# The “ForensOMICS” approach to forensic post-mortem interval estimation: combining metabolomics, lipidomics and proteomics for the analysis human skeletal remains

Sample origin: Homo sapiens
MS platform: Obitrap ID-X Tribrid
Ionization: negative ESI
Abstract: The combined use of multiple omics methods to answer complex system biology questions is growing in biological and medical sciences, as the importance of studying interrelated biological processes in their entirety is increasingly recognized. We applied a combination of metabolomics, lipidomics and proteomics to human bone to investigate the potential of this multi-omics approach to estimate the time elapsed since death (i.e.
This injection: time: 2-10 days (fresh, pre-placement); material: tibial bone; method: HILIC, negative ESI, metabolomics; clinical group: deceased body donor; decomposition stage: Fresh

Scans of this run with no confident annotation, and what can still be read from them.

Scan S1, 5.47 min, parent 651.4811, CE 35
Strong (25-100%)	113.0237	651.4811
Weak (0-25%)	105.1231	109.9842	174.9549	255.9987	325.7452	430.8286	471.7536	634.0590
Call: Best ion formula, uncertain: C38H67O8-. A better scan would help confirm this. (p = 0.75).
Fragment ions: m/z 651.4811 C38H67O8- (precursor) | m/z 113.0237 C5H5O3-

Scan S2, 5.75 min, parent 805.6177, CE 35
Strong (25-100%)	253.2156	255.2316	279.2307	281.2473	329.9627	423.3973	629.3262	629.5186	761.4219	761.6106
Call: Best ion formula, uncertain: C48H83O9-. The selected precursor is its M+2 isotope peak. (p = 0.54)

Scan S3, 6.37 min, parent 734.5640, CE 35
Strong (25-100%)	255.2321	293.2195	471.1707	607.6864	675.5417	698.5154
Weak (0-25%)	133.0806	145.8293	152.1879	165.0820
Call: Best ion formula, uncertain: C44H77O8-. The selected precursor is its M+1 isotope peak.

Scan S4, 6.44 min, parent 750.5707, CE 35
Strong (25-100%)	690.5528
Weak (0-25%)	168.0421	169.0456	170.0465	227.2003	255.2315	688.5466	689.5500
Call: Precursor loses C2H4O2 to 690.5528. Formula candidates: C47H76NO6- (94% of fragment height).

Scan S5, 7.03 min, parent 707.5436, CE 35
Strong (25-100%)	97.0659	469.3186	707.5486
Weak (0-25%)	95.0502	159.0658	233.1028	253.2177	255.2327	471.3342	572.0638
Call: Best ion formula, uncertain: C42H75O8-.
Fragment ions: m/z 707.5486 C42H75O8- (precursor) | m/z 471.3342 C26H47O7- | m/z 469.3186 C26H45O7- | m/z 255.2327 C16H31O2- | m/z 253.2177 C16H29O2- | m/z 233.1028 C10H17O6- | m/z 159.0658 C7H11O4- | m/z 97.0659 C6H9O- | m/z 95.0502 C6H7O-

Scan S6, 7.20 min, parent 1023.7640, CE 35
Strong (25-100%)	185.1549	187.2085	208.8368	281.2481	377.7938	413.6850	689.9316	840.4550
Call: Best ion formula, uncertain: C66H103O8-. Much of the strong signal is not assigned to this ion.

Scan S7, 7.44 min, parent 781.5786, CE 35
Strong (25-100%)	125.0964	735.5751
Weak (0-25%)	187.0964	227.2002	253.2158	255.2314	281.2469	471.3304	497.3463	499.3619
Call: Best ion formula, uncertain: C45H81O10-. (p = 0.75).
Fragment ions: m/z 735.5751 C44H79O8- (loss of CH2O2) | m/z 499.3619 C28H51O7- | m/z 497.3463 C28H49O7- | m/z 471.3304 C26H47O7- | m/z 281.2469 C18H33O2- | m/z 255.2314 C16H31O2- | m/z 253.2158 C16H29O2- | m/z 227.2002 C14H27O2- | m/z 187.0964 C9H15O4- | m/z 125.0964 C8H13O-

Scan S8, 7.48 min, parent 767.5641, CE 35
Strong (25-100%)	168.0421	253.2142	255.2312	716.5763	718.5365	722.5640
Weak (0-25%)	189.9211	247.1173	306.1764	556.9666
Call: Best ion formula, uncertain: C44H79O10-. This ion alone may not settle the call. (p = 0.83).
Fragment ions: m/z 255.2312 C16H31O2- | m/z 253.2142 C16H29O2- | m/z 247.1173 C11H19O6-

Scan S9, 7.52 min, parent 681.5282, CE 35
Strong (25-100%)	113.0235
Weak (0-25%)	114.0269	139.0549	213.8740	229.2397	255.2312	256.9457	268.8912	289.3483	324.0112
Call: Best ion formula, uncertain: C40H73O8-.
Fragment ions: m/z 255.2312 C16H31O2- | m/z 139.0549 C11H7- | m/z 113.0235 C5H5O3-

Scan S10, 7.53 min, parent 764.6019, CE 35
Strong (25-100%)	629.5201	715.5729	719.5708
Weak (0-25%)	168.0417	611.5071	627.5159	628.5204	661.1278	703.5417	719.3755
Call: A weak lead: SM 35:0;O2, C40H83N2O6P, [M+HCOO]-. The selected precursor is its M+1 isotope peak. (p = 0.54)

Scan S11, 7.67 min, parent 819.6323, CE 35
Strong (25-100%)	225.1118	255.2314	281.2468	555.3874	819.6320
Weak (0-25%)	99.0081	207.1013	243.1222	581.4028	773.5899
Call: Best ion formula, uncertain: C49H87O9-.
Fragment ions: m/z 819.6320 C49H87O9- (precursor) | m/z 773.5899 C47H81O8- (loss of C2H6O) | m/z 581.4028 C33H57O8- | m/z 555.3874 C31H55O8- | m/z 281.2468 C18H33O2- | m/z 255.2314 C16H31O2- | m/z 243.1222 C12H19O5- | m/z 225.1118 C12H17O4- | m/z 207.1013 C12H15O3- | m/z 99.0081 C4H3O3-

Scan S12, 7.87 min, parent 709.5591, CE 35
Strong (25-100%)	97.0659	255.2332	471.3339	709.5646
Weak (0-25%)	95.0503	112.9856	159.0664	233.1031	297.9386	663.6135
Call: Best ion formula, uncertain: C42H77O8-.
Fragment ions: m/z 709.5646 C42H77O8- (precursor) | m/z 471.3339 C26H47O7- | m/z 255.2332 C16H31O2- | m/z 233.1031 C10H17O6- | m/z 159.0664 C7H11O4- | m/z 97.0659 C6H9O- | m/z 95.0503 C6H7O-

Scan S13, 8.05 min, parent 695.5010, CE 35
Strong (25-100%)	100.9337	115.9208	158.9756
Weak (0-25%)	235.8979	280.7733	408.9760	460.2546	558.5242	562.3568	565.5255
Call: Reads as inorganic or metal-containing ion. (p = 0.80)

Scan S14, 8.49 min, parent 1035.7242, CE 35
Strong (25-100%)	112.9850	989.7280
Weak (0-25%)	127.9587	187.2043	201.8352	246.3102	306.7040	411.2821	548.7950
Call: Best ion formula, uncertain: C59H104O12P-.

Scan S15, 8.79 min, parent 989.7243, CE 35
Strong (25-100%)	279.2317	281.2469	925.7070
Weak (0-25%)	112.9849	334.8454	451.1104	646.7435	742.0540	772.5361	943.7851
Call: Precursor loses CH2O2 + H2O to 925.7070.

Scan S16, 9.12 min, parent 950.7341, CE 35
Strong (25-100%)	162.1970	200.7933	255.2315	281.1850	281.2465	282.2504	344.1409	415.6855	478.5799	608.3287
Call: Best ion formula, uncertain: C56H101O11-. The selected precursor is its M+1 isotope peak.

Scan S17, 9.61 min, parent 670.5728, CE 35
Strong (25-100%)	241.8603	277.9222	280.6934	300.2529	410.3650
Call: Reads as inorganic or metal-containing ion. (p = 0.65)

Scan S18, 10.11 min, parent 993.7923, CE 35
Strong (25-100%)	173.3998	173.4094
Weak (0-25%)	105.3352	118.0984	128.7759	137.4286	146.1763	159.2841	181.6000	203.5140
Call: Best ion formula, uncertain: C66H105O6-. A better scan would help confirm this. Much of the strong signal is not assigned to this ion.

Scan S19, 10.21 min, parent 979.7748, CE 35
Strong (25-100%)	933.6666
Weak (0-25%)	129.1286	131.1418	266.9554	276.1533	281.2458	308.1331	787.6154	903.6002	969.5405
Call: Best ion formula, uncertain: C65H103O6-. Much of the strong signal is not assigned to this ion.

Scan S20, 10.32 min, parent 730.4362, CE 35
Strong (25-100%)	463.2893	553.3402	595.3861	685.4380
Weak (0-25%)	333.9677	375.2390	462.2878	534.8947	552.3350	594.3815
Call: Formula candidates: C37H64NO13- (77% of fragment height).

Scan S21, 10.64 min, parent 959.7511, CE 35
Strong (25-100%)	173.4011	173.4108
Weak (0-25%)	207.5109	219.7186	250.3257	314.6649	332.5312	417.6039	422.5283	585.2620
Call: Best ion formula, uncertain: C56H102F3O8-. This ion alone may not settle the call. Much of the strong signal is not assigned to this ion.

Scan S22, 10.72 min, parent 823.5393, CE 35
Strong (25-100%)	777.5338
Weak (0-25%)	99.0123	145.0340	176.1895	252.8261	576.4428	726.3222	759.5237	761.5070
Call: Precursor loses CH2O2 to 777.5338, CH2O2 + H2O to 759.5237.

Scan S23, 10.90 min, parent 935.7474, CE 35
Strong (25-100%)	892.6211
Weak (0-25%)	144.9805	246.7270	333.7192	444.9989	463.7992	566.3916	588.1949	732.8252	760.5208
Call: Best ion formula, uncertain: C56H103O10-. This ion alone may not settle the call. Much of the strong signal is not assigned to this ion.

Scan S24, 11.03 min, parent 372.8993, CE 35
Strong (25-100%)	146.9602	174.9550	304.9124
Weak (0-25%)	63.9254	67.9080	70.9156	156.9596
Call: Reads as inorganic or metal-containing ion. (p = 0.80)

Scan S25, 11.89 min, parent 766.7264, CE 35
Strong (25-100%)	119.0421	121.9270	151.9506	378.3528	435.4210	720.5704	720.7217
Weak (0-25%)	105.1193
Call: Best ion formula, uncertain: C48H96NO5-.

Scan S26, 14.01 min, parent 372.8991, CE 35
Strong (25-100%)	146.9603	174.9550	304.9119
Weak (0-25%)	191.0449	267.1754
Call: Reads as inorganic or metal-containing ion. (p = 0.80)

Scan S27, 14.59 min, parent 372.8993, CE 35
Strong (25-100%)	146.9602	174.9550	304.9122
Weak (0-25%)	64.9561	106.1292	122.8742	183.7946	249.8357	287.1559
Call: Reads as inorganic or metal-containing ion. (p = 0.80)

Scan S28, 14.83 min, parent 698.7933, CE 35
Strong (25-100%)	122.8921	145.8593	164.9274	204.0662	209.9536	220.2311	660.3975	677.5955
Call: Reads as inorganic or metal-containing ion. (p = 0.65)
